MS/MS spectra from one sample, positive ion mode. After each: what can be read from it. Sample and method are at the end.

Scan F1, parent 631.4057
{"ms2": {"95.088": 8, "111.042": 4, "129.080": 5, "169.083": 5, "183.221": 5, "187.095": 9, "241.217": [100, "C15H29O2+"], "242.220": 24, "245.138": [40, "C12H21O5+"], "246.144": 8, "267.037": 4, "350.213": 4, "362.248": 5, "373.188": 20, "381.202": 4, "427.305": [20, "C24H43O6+"], "428.311": 9, "431.229": [25, "C21H35O9+"], "559.193": 4, "613.394": [27, "C33H57O10+"], "614.377": 5, "614.441": 4}}
Best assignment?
C33H59O11+; most likely C33H58O11 as [M+H]+. No structure assigned. Another ion of the same compound would help confirm this. Retention time: 602 s.

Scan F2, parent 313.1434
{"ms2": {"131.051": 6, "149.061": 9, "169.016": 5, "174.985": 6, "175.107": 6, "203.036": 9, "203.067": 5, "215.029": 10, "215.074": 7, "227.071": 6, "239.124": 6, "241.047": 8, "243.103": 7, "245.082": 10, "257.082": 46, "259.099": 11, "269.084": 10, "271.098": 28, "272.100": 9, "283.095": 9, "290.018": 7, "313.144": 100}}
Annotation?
C19H21O4+; most likely C19H20O4 as [M+H]+. No structure assigned. Retention time: 603 s.

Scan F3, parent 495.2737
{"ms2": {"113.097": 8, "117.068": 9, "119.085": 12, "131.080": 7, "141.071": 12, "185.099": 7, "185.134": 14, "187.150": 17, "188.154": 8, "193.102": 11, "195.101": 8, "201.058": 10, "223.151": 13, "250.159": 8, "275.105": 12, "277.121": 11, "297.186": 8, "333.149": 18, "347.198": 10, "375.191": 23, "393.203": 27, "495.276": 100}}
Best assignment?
Ion formula probably C30H39O6+. This scan alone may not settle the call. Retention time: 607 s.

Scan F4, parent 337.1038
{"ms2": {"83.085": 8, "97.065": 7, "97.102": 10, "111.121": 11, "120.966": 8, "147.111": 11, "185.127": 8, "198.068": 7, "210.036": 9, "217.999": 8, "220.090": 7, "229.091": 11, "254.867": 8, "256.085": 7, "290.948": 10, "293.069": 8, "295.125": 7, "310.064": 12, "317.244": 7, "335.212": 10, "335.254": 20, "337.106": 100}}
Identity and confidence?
Ion formula probably C18H18NaO5+. This scan alone may not settle the call. Retention time: 608 s.

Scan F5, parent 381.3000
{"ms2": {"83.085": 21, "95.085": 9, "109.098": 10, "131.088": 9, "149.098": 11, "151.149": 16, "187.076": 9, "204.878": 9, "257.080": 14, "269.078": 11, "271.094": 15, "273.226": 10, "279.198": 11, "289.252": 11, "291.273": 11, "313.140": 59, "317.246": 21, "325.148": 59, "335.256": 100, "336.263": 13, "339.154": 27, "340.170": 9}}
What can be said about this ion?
Ion formula probably C23H41O4+. This scan alone may not settle the call. Retention time: 608 s.

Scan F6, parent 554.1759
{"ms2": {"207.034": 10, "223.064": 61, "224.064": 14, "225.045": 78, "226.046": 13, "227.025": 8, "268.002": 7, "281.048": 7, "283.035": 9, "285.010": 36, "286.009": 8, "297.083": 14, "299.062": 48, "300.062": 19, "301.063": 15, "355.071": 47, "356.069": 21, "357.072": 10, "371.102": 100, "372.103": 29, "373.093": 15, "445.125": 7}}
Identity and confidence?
Likely siloxane background ion. Retention time: 612 s.

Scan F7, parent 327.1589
{"ms2": {"159.042": 6, "183.081": [8, "C13H11O+"], "203.038": 6, "213.050": 8, "217.054": 7, "227.072": 8, "239.070": [37, "C15H11O3+"], "240.077": [10, "C15H12O3+•"], "240.881": 8, "251.905": 8, "253.081": 7, "257.079": 7, "259.095": 16, "267.103": 7, "271.097": [54, "C16H15O4+"], "273.119": 8, "279.909": 8, "281.124": 8, "284.911": 6, "285.112": [17, "C17H17O4+"], "297.113": [38, "C18H17O4+"], "327.160": [100, "C20H23O4+ precursor"]}}
What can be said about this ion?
C20H23O4+; most likely C20H22O4 as [M+H]+. No structure assigned. Retention time: 613 s.
Possible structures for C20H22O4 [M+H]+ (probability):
  Dentatin, C=CC(C)(C)c1c2c(c(OC)c3ccc(=O)oc13)C=CC(C)(C)O2, p=0.46
  COc1cc(C=Cc2cc(O)c(CC=C(C)C)c(O)c2)ccc1O, p=0.06
  C=CC(C)(C)c1c2c(c(C)c3ccc(=O)oc13)C(=O)CC(C)(C)O2, p=0.06
  other, p=0.42

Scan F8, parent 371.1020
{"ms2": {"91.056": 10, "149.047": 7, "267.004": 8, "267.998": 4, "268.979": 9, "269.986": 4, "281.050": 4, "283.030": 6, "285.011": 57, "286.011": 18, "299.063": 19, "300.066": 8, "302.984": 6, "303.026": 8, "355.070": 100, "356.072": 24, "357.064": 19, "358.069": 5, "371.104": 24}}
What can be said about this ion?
Likely siloxane background ion. Retention time: 614 s.

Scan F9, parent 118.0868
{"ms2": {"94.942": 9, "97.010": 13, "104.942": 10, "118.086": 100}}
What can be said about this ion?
Ion formula probably C5H12NO2+. This scan alone may not settle the call. Retention time: 618 s.

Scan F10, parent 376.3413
{"ms2": {"83.087": 11, "85.064": 7, "85.103": 6, "95.085": [8, "C7H11+"], "111.118": [6, "C8H15+"], "112.029": 11, "113.133": [6, "C8H17+"], "122.032": 7, "131.002": 7, "149.013": 6, "189.023": 5, "223.046": 7, "267.269": [85, "C18H35O+"], "269.274": 5, "293.160": 7, "341.251": 9, "341.305": [100, "C21H41O3+"], "342.288": 8, "353.798": 7, "359.247": 24, "359.313": 67, "360.319": 8}}
Best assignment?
A weak lead: MG 18:0, C21H42O4, [M+NH4]+. Retention time: 625 s.

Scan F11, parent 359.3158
{"ms2": {"81.069": [16, "C6H9+"], "83.087": 9, "85.101": [19, "C6H13+"], "95.085": [29, "C7H11+"], "97.103": 10, "99.082": 5, "99.118": 9, "109.008": 4, "109.100": 10, "111.118": [10, "C8H15+"], "123.117": [7, "C9H15+"], "125.131": 5, "137.131": 9, "249.253": 5, "267.271": 85, "268.271": 10, "285.280": [7, "C18H37O2+"], "341.252": 5, "341.306": [100, "C21H41O3+"], "342.308": 12, "359.316": [12, "C21H43O4+ precursor"]}}
Which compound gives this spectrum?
C21H43O4+; most likely C21H42O4 as [M+H]+. No structure assigned. This scan alone may not settle the call. Retention time: 625 s.

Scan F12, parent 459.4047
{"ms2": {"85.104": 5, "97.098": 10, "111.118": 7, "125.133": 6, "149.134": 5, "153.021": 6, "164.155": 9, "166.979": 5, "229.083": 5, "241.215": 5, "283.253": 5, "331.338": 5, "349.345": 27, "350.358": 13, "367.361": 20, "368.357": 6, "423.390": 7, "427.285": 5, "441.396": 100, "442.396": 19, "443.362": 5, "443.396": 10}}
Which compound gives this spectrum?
C27H55O5+; most likely C27H54O5 as [M+H]+. No structure assigned. Retention time: 626 s.

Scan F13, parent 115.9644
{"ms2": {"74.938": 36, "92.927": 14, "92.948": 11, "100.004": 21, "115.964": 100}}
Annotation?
Likely inorganic or metal-containing ion. Retention time: 630 s.

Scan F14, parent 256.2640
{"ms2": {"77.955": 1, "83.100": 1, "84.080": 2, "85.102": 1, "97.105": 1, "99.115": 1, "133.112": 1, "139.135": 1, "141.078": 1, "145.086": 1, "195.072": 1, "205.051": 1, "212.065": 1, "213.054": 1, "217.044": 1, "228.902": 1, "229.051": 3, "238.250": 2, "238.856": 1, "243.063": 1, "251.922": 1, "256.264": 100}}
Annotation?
Ion formula probably C16H34NO+. Retention time: 632 s.

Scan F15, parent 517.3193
{"ms2": {"181.088": 6, "220.113": [10, "C16H14N+"], "234.130": 17, "235.136": [20, "C17H17N+•"], "236.140": 8, "250.159": [100, "C18H20N+"], "251.156": 8, "268.169": [4, "C18H22NO+"], "293.105": 5, "363.354": 4, "517.322": [6, "C36H41N2O+ precursor"]}}
Annotation?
Ion formula probably C36H41N2O+. This scan alone may not settle the call. Retention time: 638 s.

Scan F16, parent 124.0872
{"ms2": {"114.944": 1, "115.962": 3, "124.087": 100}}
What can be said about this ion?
Ion formula C6H10N3+; adduct and structure open. This scan alone may not settle the call. Retention time: 644 s.

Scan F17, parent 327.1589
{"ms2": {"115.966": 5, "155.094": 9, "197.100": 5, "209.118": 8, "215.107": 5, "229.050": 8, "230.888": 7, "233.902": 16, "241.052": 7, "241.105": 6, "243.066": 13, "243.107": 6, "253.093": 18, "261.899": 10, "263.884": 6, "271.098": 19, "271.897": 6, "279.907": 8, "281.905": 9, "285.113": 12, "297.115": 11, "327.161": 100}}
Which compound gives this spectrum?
Ion formula probably C20H23O4+. Retention time: 645 s.

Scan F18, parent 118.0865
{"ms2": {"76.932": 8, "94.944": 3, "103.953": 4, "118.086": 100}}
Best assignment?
Ion formula C5H12NO2+; adduct and structure open. This scan alone may not settle the call. Retention time: 646 s.

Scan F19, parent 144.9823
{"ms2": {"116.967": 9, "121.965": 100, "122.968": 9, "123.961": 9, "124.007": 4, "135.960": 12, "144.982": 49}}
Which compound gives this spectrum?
Likely inorganic or metal-containing ion. Retention time: 647 s.

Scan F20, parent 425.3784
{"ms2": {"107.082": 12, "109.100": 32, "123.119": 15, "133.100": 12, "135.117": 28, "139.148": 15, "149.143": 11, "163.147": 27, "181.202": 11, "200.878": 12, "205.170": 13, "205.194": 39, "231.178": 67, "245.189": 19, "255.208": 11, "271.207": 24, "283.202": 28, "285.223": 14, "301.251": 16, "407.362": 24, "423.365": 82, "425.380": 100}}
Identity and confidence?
Ion formula C30H49O+; adduct and structure open. Retention time: 647 s.

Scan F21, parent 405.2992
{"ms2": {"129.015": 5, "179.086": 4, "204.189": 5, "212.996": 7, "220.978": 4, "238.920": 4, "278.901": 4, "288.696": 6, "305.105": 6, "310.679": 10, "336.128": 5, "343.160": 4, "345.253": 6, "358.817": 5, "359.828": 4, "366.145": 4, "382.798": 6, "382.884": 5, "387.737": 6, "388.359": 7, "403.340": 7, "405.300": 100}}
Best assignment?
Ion formula probably C23H42NaO4+. Another ion of the same compound would help confirm this. Retention time: 649 s.

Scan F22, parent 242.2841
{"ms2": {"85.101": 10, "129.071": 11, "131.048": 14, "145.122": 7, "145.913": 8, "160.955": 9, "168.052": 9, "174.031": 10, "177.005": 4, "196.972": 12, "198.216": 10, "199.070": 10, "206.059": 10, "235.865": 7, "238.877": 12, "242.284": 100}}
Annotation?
Ion formula probably C16H36N+. Retention time: 650 s.

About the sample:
Species: Citrus sinensis
MS platform: maXis 4G
Preparation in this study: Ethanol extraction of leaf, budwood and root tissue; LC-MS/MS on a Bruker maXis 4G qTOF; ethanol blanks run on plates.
Setting: orchard grove
Extract: ethanol
Strain: Valencia scion
Health: Sick
Disease rating: 4
Material: Roots
Genotype: rootstock Swingle
Data set: UCR citrus survivor study orchard samples 2016 2017
